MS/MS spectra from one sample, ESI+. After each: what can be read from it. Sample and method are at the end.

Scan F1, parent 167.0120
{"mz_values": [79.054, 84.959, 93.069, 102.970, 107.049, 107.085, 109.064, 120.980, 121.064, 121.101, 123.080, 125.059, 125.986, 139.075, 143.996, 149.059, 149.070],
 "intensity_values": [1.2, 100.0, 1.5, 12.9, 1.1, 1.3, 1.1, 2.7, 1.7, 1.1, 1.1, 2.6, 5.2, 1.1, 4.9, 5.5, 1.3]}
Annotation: Reads as inorganic or metal-containing ion. Elutes at 2.6 min.

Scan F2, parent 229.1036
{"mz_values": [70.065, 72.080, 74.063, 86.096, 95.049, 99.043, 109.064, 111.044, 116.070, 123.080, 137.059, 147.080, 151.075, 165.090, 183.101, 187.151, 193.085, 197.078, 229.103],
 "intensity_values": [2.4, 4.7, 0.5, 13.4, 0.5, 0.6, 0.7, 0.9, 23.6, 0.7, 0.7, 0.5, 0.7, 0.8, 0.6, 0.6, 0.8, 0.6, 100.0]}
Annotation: Low-mass fragments fit 86.096 C5H12N+, 72.080 C4H10N+, 70.065 C4H8N+. Possible markers: 86.096 (leucine or isoleucine immonium). Elutes at 2.6 min.

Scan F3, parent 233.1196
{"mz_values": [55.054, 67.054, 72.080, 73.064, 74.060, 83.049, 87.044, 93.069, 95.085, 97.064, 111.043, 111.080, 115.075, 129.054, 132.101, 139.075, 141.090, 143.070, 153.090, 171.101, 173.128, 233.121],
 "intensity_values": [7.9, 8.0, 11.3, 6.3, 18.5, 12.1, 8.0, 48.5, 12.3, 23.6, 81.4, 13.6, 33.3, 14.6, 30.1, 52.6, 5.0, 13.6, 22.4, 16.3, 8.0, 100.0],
 "ann": ["C4H7+ (C7H14O3S lost)", "C5H7+ (C6H14O3S lost)", "", "C4H9O+ (C7H12O2S lost)", "", "C5H7O+ (C6H14O2S lost)", "C4H7O2+ (C7H14OS lost)", "C7H9+ (C4H12O3S lost)", "C7H11+ (C4H10O3S lost)", "C6H9O+ (C5H12O2S lost)", "C6H7O2+ (C5H14OS lost)", "C7H11O+ (C4H10O2S lost)", "C6H11O2+ (C5H10OS lost)", "C6H9O3+ (C5H12S lost)", "", "C8H11O2+ (C3H10OS lost)", "C8H13O2+ (C3H8OS lost)", "C7H11O3+ (C4H10S lost)", "C9H13O2+ (C2H8OS lost)", "C9H15O3+ (C2H6S lost)", "", "C11H21O3S+ precursor"]}
Annotation: Ion formula probably C11H21O3S+. A better scan would help confirm this. Elutes at 2.7 min.

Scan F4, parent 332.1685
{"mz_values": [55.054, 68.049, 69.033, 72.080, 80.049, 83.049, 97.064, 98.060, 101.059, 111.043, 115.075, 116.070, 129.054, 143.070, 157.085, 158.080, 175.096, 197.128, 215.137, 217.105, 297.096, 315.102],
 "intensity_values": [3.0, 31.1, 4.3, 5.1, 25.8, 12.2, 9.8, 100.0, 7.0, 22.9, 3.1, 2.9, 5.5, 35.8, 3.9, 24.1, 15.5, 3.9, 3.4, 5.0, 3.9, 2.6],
 "ann": ["", "C4H6N+", "C4H5O+", "C4H10N+", "C5H6N+", "C5H7O+", "C6H9O+", "C5H8NO+", "C5H9O2+", "C6H7O2+", "", "", "C6H9O3+", "C7H11O3+ (C8H15NO4 lost)", "", "C7H12NO3+ (C8H14O4 lost)", "C8H15O4+ (C7H11NO3 lost)", "", "", "C10H17O5+ (C5H9NO2 lost)", "", ""]}
Annotation: Ion C15H26NO7+, likely [M+H]+ of C15H25NO7; structure open. Elutes at 2.7 min.

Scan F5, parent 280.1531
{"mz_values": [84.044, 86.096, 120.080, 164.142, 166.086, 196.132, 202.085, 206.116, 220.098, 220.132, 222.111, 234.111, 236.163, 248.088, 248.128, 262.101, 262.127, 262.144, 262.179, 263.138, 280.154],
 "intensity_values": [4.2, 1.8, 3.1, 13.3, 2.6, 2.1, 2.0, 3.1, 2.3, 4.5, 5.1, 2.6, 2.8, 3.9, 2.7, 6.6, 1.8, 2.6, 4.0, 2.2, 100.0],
 "ann": ["C4H6NO+ (C11H16O3 lost)", "C5H12N+ (C10H10O4 lost)", "C8H10N+ (C7H12O4 lost)", "C11H18N+ (C4H4O4 lost)", "C9H12NO2+ (C6H10O2 lost)", "C11H18NO2+ (C4H4O2 lost)", "C12H12NO2+ (C3H10O2 lost)", "C12H16NO2+ (C3H6O2 lost)", "", "C13H18NO2+ (C2H4O2 lost)", "C12H16NO3+ (C3H6O lost)", "C13H16NO3+ (C2H6O lost)", "C14H22NO2+ (CO2 lost)", "", "", "", "", "", "", "", "C15H22NO4+ precursor"]}
Annotation: Ion formula probably C15H22NO4+. Elutes at 2.7 min.

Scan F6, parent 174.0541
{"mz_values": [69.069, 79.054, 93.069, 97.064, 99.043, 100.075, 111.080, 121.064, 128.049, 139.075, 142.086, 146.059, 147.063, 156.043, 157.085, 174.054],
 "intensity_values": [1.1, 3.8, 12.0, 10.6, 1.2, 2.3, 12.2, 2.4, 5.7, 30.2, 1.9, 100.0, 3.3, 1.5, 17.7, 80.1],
 "ann": ["", "", "", "", "", "", "", "", "C9H6N+ (CH2O2 lost)", "", "", "C9H8NO+ (CO lost)", "", "", "", "C10H8NO2+ precursor"]}
Annotation: [M+H]+ of C10H7NO2; a weak lead is 2-quinolinecarboxylic acid, O=C(O)c1ccc2ccccc2n1 or something close to it. Elutes at 2.7 min.
Ranked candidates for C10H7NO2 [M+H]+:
2-quinolinecarboxylic acid, O=C(O)c1ccc2ccccc2n1 45%
none of these 55%

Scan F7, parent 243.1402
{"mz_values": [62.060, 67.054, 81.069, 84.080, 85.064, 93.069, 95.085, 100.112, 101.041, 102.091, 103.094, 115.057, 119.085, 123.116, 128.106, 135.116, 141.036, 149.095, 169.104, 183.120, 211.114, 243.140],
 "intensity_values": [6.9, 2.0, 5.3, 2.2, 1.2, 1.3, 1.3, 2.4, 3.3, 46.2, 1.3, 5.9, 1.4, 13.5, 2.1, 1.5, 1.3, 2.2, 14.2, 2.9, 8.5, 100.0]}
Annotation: Losses from the precursor: CH4O to 211.114. Low-mass fragments fit 123.116 C9H15+, 81.069 C6H9+. Elutes at 2.8 min.

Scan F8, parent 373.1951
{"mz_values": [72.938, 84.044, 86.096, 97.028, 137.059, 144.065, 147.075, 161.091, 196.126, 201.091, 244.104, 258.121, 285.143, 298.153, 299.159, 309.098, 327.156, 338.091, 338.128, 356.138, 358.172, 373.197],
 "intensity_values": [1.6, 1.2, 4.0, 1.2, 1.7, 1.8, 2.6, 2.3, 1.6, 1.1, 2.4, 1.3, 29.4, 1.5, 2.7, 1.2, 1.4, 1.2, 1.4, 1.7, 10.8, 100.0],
 "ann": ["", "C4H6NO+", "C5H12N+", "", "C8H9O2+", "C6H10NO3+", "C5H11N2O3+", "C6H13N2O3+", "", "", "", "", "C13H21N2O5+ (C4H8O2 lost)", "", "C14H23N2O5+ (C3H6O2 lost)", "", "", "", "", "", "C16H26N2O7+•", "C17H29N2O7+ precursor"]}
Annotation: Ion C17H29N2O7+, likely [M+H]+ of C17H28N2O7; structure open. Likely class: Carboxylic acids and derivatives. Elutes at 2.8 min.

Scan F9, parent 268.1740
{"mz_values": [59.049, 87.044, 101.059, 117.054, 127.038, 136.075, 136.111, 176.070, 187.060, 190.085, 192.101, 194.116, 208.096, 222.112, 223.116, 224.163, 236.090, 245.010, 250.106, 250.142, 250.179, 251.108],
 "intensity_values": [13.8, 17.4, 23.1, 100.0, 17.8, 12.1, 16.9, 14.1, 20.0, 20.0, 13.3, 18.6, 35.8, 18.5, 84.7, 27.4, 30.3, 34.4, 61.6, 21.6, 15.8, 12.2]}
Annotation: Ion formula probably C11H26NO6+. The call may need more than this one scan. Elutes at 2.8 min.

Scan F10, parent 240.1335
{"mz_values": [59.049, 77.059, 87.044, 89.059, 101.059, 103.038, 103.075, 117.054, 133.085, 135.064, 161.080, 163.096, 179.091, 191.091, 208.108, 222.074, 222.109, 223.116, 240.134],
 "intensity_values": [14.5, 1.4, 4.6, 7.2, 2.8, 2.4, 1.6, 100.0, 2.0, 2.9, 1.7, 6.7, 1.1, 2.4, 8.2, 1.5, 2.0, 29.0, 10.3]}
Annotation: Low-mass fragments fit 163.096 C7H15O4+, 117.054 C5H9O3+, 89.059 C4H9O2+, 59.049 C3H7O+. Elutes at 2.8 min.

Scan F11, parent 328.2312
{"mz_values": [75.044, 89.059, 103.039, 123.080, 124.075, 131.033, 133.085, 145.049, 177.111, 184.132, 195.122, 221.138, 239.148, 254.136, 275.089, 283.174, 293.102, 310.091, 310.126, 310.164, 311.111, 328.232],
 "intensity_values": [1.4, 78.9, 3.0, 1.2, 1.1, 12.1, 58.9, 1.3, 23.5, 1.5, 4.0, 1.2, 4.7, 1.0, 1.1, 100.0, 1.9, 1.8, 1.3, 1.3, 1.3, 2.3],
 "ann": ["", "C4H9O2+", "", "", "", "C5H7O4+ (C9H27NO3 lost)", "C6H13O3+ (C8H21NO4 lost)", "", "C8H17O4+ (C6H17NO3 lost)", "", "", "", "C10H23O6+ (C4H11NO lost)", "", "", "C12H27O7+ (C2H7N lost)", "", "", "", "", "", "C14H34NO7+ precursor"]}
Annotation: [M+NH4]+ of C14H30O7; best candidate, uncertain: CCOCCOCCOCCOCCOCCOCCO. Likely class: Organooxygen compounds. Elutes at 2.8 min.
Ranked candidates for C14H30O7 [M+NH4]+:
CCOCCOCCOCCOCCOCCOCCO 62%
none of these 38%

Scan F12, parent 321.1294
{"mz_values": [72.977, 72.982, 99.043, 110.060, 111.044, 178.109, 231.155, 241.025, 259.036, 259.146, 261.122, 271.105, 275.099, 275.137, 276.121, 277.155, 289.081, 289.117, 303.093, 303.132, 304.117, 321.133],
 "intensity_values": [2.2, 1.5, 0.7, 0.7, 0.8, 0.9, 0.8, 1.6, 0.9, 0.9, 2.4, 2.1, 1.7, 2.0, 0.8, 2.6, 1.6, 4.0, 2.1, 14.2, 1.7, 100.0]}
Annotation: Low-mass fragments fit 111.044 C6H7O2+, 110.060 C6H8NO+, 99.043 C5H7O2+. Elutes at 2.8 min.

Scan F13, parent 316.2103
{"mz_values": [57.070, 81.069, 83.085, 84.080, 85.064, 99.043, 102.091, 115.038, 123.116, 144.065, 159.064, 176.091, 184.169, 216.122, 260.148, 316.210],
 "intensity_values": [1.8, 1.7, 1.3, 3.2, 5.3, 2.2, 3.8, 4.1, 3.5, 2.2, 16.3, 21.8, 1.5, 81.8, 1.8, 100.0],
 "ann": ["", "", "", "", "C5H9O+", "", "C5H12NO+", "C5H7O3+", "C9H15+ (C7H15NO5 lost)", "", "C7H11O4+ (C9H19NO lost)", "C7H14NO4+ (C9H16O lost)", "", "C10H18NO4+ (C6H12O lost)", "", "C16H30NO5+ precursor"]}
Annotation: [M+H]+ of C16H29NO5; best candidate, uncertain: COC(=O)CCC(=O)OCCN1C(C)(C)CC(O)CC1(C)C. Elutes at 2.8 min.
Ranked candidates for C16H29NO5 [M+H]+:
COC(=O)CCC(=O)OCCN1C(C)(C)CC(O)CC1(C)C 66%
C=C(CC(=O)OC)OOCCN1C(C)(C)CC(O)CC1(C)C 6%
COC(=O)CCC(=O)OCCN1C(C)(C)CCC(O)C1(C)C 3%
none of these 25%

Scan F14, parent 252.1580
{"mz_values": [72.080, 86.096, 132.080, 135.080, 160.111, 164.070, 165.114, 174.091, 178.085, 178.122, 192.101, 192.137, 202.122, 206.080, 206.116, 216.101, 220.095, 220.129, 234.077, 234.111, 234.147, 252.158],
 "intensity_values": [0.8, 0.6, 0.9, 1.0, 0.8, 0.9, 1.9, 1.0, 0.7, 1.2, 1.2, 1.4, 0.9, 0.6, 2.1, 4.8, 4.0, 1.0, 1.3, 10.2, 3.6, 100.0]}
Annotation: Ion formula probably C14H22NO3+. Elutes at 2.9 min.

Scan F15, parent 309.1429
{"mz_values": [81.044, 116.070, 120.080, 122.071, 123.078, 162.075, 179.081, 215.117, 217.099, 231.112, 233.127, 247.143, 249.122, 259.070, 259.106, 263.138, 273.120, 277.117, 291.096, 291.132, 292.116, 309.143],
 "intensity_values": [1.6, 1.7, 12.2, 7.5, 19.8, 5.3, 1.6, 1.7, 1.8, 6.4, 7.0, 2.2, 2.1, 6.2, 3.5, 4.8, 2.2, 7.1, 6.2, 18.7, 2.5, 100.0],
 "ann": ["C4H5N2+", "C5H10NO2+ (C10H11NO3 lost)", "C8H10N+ (C7H11NO5 lost)", "", "", "C6H12NO4+ (C9H9NO lost)", "C9H11N2O2+ (C6H10O3 lost)", "C13H15N2O+ (C2H6O4 lost)", "", "C13H15N2O2+ (C2H6O3 lost)", "C13H17N2O2+ (C2H4O3 lost)", "C14H19N2O2+ (CH2O3 lost)", "C13H17N2O3+ (C2H4O2 lost)", "", "C14H15N2O3+ (CH6O2 lost)", "C14H19N2O3+ (CH2O2 lost)", "", "C14H17N2O4+ (CH4O lost)", "", "C15H19N2O4+ (H2O lost)", "C15H18NO5+ (NH3 lost)", "C15H21N2O5+ precursor"]}
Annotation: Ion C15H21N2O5+, likely [M+H]+ of C15H20N2O5; structure open. Elutes at 2.9 min.

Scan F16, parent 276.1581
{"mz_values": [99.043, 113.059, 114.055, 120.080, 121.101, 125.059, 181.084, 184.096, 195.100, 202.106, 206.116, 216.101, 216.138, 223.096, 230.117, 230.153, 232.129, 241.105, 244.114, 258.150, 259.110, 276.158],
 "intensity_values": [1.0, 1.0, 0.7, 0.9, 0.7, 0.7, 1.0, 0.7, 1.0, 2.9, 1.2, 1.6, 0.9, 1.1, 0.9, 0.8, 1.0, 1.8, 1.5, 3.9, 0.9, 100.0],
 "ann": ["C5H7O2+ (C11H15NO lost)", "C6H9O2+ (C10H13NO lost)", "C5H8NO2+ (C11H14O lost)", "C8H10N+ (C8H12O3 lost)", "C9H13+ (C7H9NO3 lost)", "C7H9O2+ (C9H13NO lost)", "C10H13O3+ (C6H9N lost)", "C9H14NO3+ (C7H8 lost)", "C11H15O3+ (C5H7N lost)", "", "C12H16NO2+ (C4H6O lost)", "C13H14NO2+ (C3H8O lost)", "C14H18NO+ (C2H4O2 lost)", "", "C14H16NO2+ (C2H6O lost)", "C15H20NO+ (CH2O2 lost)", "", "", "", "", "", "C16H22NO3+ precursor"]}
Annotation: Ion C16H22NO3+, likely [M+H]+ of C16H21NO3; structure open. Elutes at 2.9 min.
Ranked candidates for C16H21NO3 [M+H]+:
Annotine, CC12CC34C5CCCN3CC=CC4(O)C1CC5OC2=O 13%
none of these 87%

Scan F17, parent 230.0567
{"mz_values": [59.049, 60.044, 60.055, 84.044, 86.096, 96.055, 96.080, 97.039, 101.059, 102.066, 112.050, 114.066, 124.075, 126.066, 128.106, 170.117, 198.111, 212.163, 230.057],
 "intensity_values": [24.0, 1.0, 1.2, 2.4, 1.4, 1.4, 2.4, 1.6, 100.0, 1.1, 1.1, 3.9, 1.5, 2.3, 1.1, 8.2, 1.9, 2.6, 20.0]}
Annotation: Low-mass fragments fit 101.059 C5H9O2+, 59.049 C3H7O+. Ranked ion formulas (unconfirmed): C9H13NO4P+, score 0.33. Elutes at 2.9 min.

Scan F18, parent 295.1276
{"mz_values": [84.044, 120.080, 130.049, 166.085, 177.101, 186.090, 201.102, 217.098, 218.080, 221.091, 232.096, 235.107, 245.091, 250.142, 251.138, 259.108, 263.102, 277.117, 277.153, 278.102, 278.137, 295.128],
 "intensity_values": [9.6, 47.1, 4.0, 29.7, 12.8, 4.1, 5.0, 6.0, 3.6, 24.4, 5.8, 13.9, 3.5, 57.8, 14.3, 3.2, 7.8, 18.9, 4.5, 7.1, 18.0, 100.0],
 "ann": ["C4H6NO+", "C8H10N+ (C6H9NO5 lost)", "C5H8NO3+ (C9H11NO2 lost)", "C9H12NO2+ (C5H7NO3 lost)", "C10H13N2O+ (C4H6O4 lost)", "C12H12NO+ (C2H7NO4 lost)", "C12H13N2O+ (C2H6O4 lost)", "", "C12H12NO3+ (C2H7NO2 lost)", "C11H13N2O3+ (C3H6O2 lost)", "C13H14NO3+ (CH5NO2 lost)", "C12H15N2O3+ (C2H4O2 lost)", "C13H13N2O3+ (CH6O2 lost)", "", "C13H19N2O3+ (CO2 lost)", "", "C13H15N2O4+ (CH4O lost)", "C14H17N2O4+ (H2O lost)", "", "C14H16NO5+ (NH3 lost)", "", "C14H19N2O5+ precursor"]}
Annotation: Ion C14H19N2O5+, likely [M+H]+ of C14H18N2O5; structure open. Elutes at 3.0 min.

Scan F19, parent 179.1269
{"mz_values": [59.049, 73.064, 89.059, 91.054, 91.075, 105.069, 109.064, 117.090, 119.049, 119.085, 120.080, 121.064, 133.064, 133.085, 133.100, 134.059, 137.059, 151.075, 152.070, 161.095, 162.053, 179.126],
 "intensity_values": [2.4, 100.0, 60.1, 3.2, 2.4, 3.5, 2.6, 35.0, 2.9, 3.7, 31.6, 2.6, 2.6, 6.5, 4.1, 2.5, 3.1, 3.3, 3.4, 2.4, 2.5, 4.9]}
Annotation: Ranked ion formulas (unconfirmed): C8H19O4+, score 0.67. Top candidate: [M+H]+ of C8H18O4. Under C8H19O4+: peaks explained: 133.085 C6H13O3+, 117.090 C6H13O2+, 89.059 C4H9O2+, 73.064 C4H9O+. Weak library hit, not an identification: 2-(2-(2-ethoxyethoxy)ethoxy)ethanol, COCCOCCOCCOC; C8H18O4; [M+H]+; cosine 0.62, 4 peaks. Elutes at 3.0 min.

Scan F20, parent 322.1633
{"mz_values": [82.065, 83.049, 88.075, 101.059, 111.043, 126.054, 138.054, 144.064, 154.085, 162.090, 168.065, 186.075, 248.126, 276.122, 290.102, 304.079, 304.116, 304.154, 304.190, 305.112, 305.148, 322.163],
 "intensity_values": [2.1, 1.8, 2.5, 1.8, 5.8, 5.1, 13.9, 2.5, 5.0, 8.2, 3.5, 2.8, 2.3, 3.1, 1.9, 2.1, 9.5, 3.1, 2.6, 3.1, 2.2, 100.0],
 "ann": ["C5H8N+", "C5H7O+", "C4H10NO+", "C5H9O2+", "C6H7O2+", "C6H8NO2+ (C11H16O3 lost)", "C7H8NO2+ (C10H16O3 lost)", "C6H10NO3+ (C11H14O2 lost)", "C8H12NO2+ (C9H12O3 lost)", "C10H12NO+ (C7H12O4 lost)", "C8H10NO3+ (C9H14O2 lost)", "C8H12NO4+ (C9H12O lost)", "", "C15H18NO4+ (C2H6O lost)", "", "", "", "", "", "", "", "C17H24NO5+ precursor"]}
Annotation: Ion formula probably C17H24NO5+. Elutes at 3.0 min.

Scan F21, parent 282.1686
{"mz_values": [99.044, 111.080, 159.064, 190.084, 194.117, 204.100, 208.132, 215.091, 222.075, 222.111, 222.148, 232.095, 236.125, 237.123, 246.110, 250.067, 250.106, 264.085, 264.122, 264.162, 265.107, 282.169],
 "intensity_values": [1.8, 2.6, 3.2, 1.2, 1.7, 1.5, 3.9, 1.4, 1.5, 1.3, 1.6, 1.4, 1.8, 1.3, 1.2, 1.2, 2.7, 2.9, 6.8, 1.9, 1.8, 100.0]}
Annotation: Ion C15H24NO4+, likely [M+H]+ of C15H23NO4; structure open. Elutes at 3.0 min.

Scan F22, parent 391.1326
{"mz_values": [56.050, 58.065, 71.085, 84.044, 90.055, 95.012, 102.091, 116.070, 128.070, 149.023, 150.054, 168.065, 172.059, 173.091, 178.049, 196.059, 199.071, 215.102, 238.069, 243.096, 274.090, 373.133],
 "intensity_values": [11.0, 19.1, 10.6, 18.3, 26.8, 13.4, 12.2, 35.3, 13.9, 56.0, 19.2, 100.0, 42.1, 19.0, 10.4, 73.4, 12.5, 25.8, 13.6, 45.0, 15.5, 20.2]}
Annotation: Losses from the precursor: C6H8O6 to 215.102. Ranked ion formulas (unconfirmed): C15H23N2O10+, score 0.81. Top candidate: [M+H]+ of C15H22N2O10. Under C15H23N2O10+: fragments: 274.090 C11H16NO7+, 243.096 C10H15N2O5+, 238.069 C11H12NO5+, 215.102 C9H15N2O4+, 199.071 C8H11N2O4+, 196.059 C9H10NO4+, 178.049 C9H8NO3+, 173.091 C7H13N2O3+, 172.059 C7H10NO4+, 168.065 C8H10NO3+, 150.054 C8H8NO2+, 149.023 C8H5O3+, 128.070 C6H10NO2+, 116.070 C5H10NO2+, 102.091 C5H12NO+, 95.012 C5H3O2+, 90.055 C3H8NO2+, 84.044 C4H6NO+, 71.085 C5H11+, 58.065 C3H8N+, 56.050 C3H6N+. Elutes at 3.0 min.

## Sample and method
Listed for the study as a whole: environmental samples, Synechococcus
Instrument: Q Exactive Plus
Preparation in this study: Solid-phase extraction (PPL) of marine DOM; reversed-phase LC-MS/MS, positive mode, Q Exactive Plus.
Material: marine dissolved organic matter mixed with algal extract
Method: positive mode MS2, Q Exactive Plus
Dataset: DOM Inter-Laboratory-LCMS-2021-Lab030
Keywords: DOM, Interlab study
